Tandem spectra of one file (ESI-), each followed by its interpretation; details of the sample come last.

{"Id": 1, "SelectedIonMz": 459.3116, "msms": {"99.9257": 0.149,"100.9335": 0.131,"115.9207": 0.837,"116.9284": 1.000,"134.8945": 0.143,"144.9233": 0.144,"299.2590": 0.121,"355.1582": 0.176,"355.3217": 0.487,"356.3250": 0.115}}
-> Composition C28H43O5-; not identified further. This scan alone may not settle the call. Some main peaks are unassigned, so the spectrum may be mixed.

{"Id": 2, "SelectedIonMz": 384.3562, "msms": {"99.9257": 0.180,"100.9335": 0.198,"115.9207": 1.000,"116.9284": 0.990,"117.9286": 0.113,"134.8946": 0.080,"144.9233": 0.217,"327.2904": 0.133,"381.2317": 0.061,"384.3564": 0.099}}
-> Composition C24H47O3-; not identified further. The selected precursor is its M+1 isotope peak.

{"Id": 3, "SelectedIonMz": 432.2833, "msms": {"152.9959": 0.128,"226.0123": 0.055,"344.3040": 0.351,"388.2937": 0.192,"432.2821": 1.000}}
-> Composition C26H39O5-; not identified further. The selected precursor is its M+1 isotope peak.

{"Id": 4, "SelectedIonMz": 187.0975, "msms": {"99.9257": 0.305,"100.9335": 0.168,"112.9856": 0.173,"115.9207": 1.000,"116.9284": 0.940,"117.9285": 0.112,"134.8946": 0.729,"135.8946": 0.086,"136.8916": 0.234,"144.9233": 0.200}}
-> Tentative composition C9H15O4-. Some main peaks are unassigned, so the spectrum may be mixed.

{"Id": 5, "SelectedIonMz": 505.3088, "msms": {"279.2329": [0.029, "C18H31O2-"],"443.3085": [0.141, "C29H44ClO-"],"461.3195": [0.043, "C29H46ClO2-"],"505.3111": [1.000, "C30H46ClO4- (precursor)"]}}
-> Tentative composition C30H46ClO4-.

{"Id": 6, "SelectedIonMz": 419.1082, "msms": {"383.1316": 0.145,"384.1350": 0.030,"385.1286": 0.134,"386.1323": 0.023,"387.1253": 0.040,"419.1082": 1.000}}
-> Likely formula C18H32Cl4O2 ([M-H]-, ion C18H31Cl4O2-).

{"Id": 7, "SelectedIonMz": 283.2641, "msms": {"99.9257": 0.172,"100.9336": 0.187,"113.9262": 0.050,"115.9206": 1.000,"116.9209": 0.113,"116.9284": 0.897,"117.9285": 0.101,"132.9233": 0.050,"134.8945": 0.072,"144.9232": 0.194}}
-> Tentative composition C18H35O2-. Some main peaks are unassigned, so the spectrum may be mixed.

{"Id": 8, "SelectedIonMz": 425.2576, "msms": {"79.9572": 0.009,"96.9601": [0.145, "HO4S-"],"122.9757": [0.012, "C2H3O4S-"],"363.3631": 0.015,"381.3196": 0.010,"425.2580": [1.000, "C20H41O7S- (precursor)"]}}
-> Tentatively 2-[2-(2-tetradecoxyethoxy)ethoxy]ethyl hydrogen sulfate, CCCCCCCCCCCCCCOCCOCCOCCOS(=O)(=O)O or a related isomer (C20H42O7S, [M-H]-). Likely class: Organic sulfuric acids and derivatives.
Chance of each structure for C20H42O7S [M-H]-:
2-[2-(2-tetradecoxyethoxy)ethoxy]ethyl hydrogen sulfate, CCCCCCCCCCCCCCOCCOCCOCCOS(=O)(=O)O 0.51
not listed 0.49

{"Id": 9, "SelectedIonMz": 728.5233, "msms": {"78.9590": [0.253, "O3P-"],"269.2487": [0.310, "C17H33O2-"],"279.2330": [1.000, "C18H31O2-"],"728.5248": [0.275, "C40H75NO8P- (precursor)"]}}
-> Likely formula C40H76NO8P ([M-H]-, ion C40H75NO8P-). Likely class: Glycerophospholipids.

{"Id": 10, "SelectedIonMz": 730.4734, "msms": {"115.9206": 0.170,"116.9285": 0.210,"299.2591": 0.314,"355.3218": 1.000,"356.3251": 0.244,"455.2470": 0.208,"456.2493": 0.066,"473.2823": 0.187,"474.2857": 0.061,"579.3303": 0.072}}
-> Likely formula C39H71O10P ([M-H]-, ion C39H70O10P-). The selected precursor is its M+1 isotope peak.

{"Id": 11, "SelectedIonMz": 637.3352, "msms": {"506.2884": [1.000, "C28H42O8-•"],"507.2945": 0.106,"637.3356": [0.686, "C30H54O12P- (precursor)"]}}
-> Likely formula C30H55O12P ([M-H]-, ion C30H54O12P-). Likely class: Glycerophospholipids. This scan alone may not settle the call.
Chance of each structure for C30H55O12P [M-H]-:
CCCCCCCCCCCCCCCC(=O)OCC(COP(=O)(O)OCC(=O)O)OC(=O)CCCCCCCC(=O)O (in silico) 0.17
not listed 0.83

{"Id": 12, "SelectedIonMz": 768.5624, "msms": {"113.0244": [0.061, "C5H5O3-"],"179.0561": [0.062, "C6H11O6-"],"251.2382": [0.054, "C17H31O-"],"279.2331": [0.065, "C18H31O2-"],"281.2484": [0.049, "C18H33O2-"],"322.2753": [0.067, "C20H36NO2-"],"588.5005": [0.145, "C37H66NO4-"],"606.5107": [0.068, "C37H68NO5-"],"660.3894": 0.034,"768.5641": [1.000, "C43H78NO10- (precursor)"]}}
-> Likely formula C43H79NO10 ([M-H]-, ion C43H78NO10-).

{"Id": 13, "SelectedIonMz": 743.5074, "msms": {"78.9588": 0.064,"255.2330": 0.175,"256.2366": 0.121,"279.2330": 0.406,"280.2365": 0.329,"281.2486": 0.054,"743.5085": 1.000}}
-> Tentatively the lipid PS O-34:3 (C40H74NO9P, [M-H]-). The selected precursor is its M+1 isotope peak.

{"Id": 14, "SelectedIonMz": 397.3684, "msms": {"323.3320": [0.052, "C22H43O-"],"351.3635": [0.292, "C24H47O-"],"397.3689": [1.000, "C25H49O3- (precursor)"]}}
-> Composition C25H49O3-; not identified further. Likely class: Fatty Acyls.

{"Id": 15, "SelectedIonMz": 728.5236, "msms": {"78.9590": [0.265, "O3P-"],"165.1284": [0.277, "C11H17O-"],"227.1288": [0.064, "C12H19O4-"],"269.2484": [0.289, "C17H33O2-"],"279.2328": [1.000, "C18H31O2-"],"728.5182": [0.193, "C40H75NO8P- (precursor)"]}}
-> Likely formula C40H76NO8P ([M-H]-, ion C40H75NO8P-). Likely class: Glycerophospholipids.

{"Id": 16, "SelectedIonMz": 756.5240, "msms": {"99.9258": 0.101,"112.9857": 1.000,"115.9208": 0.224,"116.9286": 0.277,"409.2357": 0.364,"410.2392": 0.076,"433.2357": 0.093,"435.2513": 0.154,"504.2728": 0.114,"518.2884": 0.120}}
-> Composition C37H70N7O9-; not identified further. This scan alone may not settle the call. Some main peaks are unassigned, so the spectrum may be mixed.

{"Id": 17, "SelectedIonMz": 788.5447, "msms": {"78.9589": [0.690, "O3P-"],"279.2330": [1.000, "C18H31O2-"],"728.5248": [0.725, "C40H75NO8P-"]}}
-> Likely formula C40H76NO8P ([M+CH3COO]-, ion C42H79NO10P-). Likely class: Glycerophospholipids.

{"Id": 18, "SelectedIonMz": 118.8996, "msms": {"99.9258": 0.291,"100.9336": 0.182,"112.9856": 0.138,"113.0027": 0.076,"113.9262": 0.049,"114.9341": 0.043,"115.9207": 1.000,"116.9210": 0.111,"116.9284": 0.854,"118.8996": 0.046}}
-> Reads as inorganic or metal-containing ion.

{"Id": 19, "SelectedIonMz": 518.2885, "msms": {"152.9958": [0.120, "C3H6O5P-"],"279.2331": [0.677, "C18H31O2-"],"518.2892": [1.000, "C25H45NO8P- (precursor)"]}}
-> Likely formula C25H46NO8P ([M-H]-, ion C25H45NO8P-). Likely class: Glycerophospholipids.
Chance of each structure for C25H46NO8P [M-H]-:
CCCCCC=CCC=CCCCCCCCC(=O)OCC(O)COP(=O)(O)OCCNC(C)=O 0.42
CCCCCC=CCC=CCCCCCCCC(=O)OC(CO)COP(=O)(O)OCCNC(C)=O (in silico) 0.04
not listed 0.54

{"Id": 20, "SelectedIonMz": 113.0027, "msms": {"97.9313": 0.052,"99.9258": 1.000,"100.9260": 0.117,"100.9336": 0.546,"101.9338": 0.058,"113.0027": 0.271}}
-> Reads as inorganic or metal-containing ion.

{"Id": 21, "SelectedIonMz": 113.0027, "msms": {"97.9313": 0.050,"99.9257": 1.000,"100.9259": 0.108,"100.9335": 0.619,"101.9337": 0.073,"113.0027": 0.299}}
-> Reads as inorganic or metal-containing ion.

{"Id": 22, "SelectedIonMz": 573.3310, "msms": {"96.9601": [0.140, "HO4S-"],"122.9758": [0.010, "C2H3O4S-"],"573.3318": [1.000, "C26H53O11S- (precursor)"]}}
-> Likely formula C26H54O11S ([M-H]-, ion C26H53O11S-). Likely class: Organic sulfuric acids and derivatives.
Chance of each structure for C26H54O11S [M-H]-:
CCCCCCCCCCCCOCCOCCOCCOCCOCCOCCOCCOS(=O)(=O)O 0.46
not listed 0.54

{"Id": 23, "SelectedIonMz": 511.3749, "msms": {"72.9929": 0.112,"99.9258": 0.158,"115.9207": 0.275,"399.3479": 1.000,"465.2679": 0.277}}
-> By mass alone: 72.9929 C2HO3-. Formula candidates: C28H51N2O6- (48% of fragment height).

{"Id": 24, "SelectedIonMz": 621.3408, "msms": {"99.9257": 0.070,"100.9335": 0.049,"115.9207": 0.331,"116.9284": 0.184,"144.9233": 0.068,"355.3216": [0.073, "C22H43O3-"],"399.3478": [1.000, "C24H47O4-"],"400.3510": 0.271,"401.3538": 0.040}}
-> Likely formula C30H55O11P ([M-H]-, ion C30H54O11P-). Likely class: Glycerophospholipids. This scan alone may not settle the call.
Chance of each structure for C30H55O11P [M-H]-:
CCCCCCCCCCCCCCCC(=O)OCC(COP(=O)(O)OCC(=O)O)OC(=O)CCCCCCCC=O (in silico) 0.12
not listed 0.88

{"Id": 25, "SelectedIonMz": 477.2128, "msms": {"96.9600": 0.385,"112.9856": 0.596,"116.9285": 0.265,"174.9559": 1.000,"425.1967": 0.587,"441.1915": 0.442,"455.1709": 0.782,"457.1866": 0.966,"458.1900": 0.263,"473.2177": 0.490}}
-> Precursor loses 2 H2O to 441.1915.

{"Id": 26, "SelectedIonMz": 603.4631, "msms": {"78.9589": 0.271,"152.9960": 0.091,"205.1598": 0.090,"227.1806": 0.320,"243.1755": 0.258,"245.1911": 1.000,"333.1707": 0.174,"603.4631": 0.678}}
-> Formula candidates: C37H63O6- (77% of fragment height). Top candidate: [M-H]- of C37H64O6. If C37H63O6-: assigned ions: 333.1707 C19H25O5-, 245.1911 C17H25O-, 243.1755 C17H23O-, 227.1806 C17H23-, 205.1598 C14H21O-.

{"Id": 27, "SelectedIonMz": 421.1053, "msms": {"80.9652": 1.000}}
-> Tentative composition C18H31Cl4O2-. The selected precursor is its M+2 isotope peak.

{"Id": 28, "SelectedIonMz": 792.5005, "msms": {"235.1816": [0.170, "C14H23N2O-"],"270.2190": [0.140, "C14H28N3O2-"],"366.2510": [0.180, "C18H32N5O3-"],"384.2618": [0.533, "C18H34N5O4-"],"414.2721": 0.185,"682.4874": 0.249,"712.4984": 0.836,"756.5210": 0.349,"792.5046": [1.000, "C37H71ClN7O9- (precursor)"]}}
-> Tentatively Aspercryptin A1, CCCCCCCCCCC(CO)NC(=O)C(CC(N)=O)NC(=O)C(CCCCCC)NC(=O)C(NC(=O)C(NC(=O)C(N)CO)C(C)O)C(C)CC or a related isomer (C37H71N7O9, [M+Cl]-). Another ion of the same compound would help confirm this.

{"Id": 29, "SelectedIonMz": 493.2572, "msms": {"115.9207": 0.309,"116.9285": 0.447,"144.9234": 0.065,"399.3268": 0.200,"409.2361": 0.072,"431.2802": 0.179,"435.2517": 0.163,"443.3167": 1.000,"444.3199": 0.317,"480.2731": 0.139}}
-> Composition C23H42O9P-; not identified further. This scan alone may not settle the call. Some main peaks are unassigned, so the spectrum may be mixed.

{"Id": 30, "SelectedIonMz": 518.2886, "msms": {"152.9959": [0.046, "C3H6O5P-"],"279.2331": [1.000, "C18H31O2-"],"518.2895": [0.731, "C25H45NO8P- (precursor)"]}}
-> Likely formula C25H46NO8P ([M-H]-, ion C25H45NO8P-). Likely class: Glycerophospholipids.
Chance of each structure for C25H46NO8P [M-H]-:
CCCCCC=CCC=CCCCCCCCC(=O)OCC(O)COP(=O)(O)OCCNC(C)=O 0.42
CCCCCC=CCC=CCCCCCCCC(=O)OC(CO)COP(=O)(O)OCCNC(C)=O (in silico) 0.04
not listed 0.54
